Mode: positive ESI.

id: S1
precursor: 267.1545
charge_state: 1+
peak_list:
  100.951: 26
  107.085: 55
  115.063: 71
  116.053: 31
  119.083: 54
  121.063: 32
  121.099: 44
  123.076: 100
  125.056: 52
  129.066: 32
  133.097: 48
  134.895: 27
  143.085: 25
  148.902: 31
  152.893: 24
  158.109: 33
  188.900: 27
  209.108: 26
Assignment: Fragments with one fitting formula: 133.097 C5H13N2O2+. No confident formula. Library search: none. Observed at 21.4 min.

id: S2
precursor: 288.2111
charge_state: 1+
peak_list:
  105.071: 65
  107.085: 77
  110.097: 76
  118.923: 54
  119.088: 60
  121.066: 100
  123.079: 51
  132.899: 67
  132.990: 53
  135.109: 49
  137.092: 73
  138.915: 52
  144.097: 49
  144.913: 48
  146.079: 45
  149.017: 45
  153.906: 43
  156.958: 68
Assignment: Fragments with one fitting formula: 110.097 C7H12N+. No confident formula. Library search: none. Observed at 21.3 min.

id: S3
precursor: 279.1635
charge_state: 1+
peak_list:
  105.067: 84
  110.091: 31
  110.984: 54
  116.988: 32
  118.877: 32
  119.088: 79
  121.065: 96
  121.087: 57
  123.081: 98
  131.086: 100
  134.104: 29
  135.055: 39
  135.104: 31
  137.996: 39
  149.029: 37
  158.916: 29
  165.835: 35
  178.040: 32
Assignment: No confident formula. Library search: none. Observed at 21.6 min.

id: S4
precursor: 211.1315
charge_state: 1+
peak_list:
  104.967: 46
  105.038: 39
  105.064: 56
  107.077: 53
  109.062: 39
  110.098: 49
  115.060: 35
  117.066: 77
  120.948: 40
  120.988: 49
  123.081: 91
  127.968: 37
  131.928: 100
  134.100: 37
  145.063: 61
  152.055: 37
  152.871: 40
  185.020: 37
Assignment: No confident formula. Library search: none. Observed at 21.3 min.

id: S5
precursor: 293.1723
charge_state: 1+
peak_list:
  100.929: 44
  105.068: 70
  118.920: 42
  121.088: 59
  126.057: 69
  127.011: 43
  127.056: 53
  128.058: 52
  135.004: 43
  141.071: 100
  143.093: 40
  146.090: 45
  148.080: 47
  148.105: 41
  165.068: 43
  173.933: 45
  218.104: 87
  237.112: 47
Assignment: Fragments with one fitting formula: 143.093 C5H11N4O+. No confident formula. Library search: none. Observed at 21.5 min.

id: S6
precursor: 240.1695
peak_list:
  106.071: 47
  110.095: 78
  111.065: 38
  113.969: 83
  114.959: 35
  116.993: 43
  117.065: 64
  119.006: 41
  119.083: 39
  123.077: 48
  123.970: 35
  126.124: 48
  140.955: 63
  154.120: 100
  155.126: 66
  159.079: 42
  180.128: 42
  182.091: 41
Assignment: No confident formula. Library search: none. Observed at 21.5 min.

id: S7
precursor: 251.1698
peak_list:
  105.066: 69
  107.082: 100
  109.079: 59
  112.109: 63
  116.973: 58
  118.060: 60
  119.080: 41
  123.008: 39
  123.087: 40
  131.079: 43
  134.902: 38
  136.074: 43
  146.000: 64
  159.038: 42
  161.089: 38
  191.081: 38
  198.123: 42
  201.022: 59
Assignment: Fragments with one fitting formula: 107.082 C3H11N2O2+, 105.066 C3H9N2O2+. No confident formula. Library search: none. Observed at 21.4 min.

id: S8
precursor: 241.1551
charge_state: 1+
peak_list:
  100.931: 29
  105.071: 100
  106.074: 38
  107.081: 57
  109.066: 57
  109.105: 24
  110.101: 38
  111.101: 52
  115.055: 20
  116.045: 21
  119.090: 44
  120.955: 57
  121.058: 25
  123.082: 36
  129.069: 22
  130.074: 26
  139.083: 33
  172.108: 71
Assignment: Best ion formula, uncertain: C12H21N2O3+. This scan alone may not settle the call. Some main peaks are unassigned, so the spectrum may be mixed. Observed at 21.4 min.

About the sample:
Listed for the study as a whole: rat, mouse
Acquired on: 6530 QTOF/MS
Preparation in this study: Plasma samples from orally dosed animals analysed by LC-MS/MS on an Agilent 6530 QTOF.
Time: 2 h
Material: plasma
Project: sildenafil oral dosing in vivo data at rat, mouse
Keywords: sildenafil, in vivo, oral dosing, rat, mouse
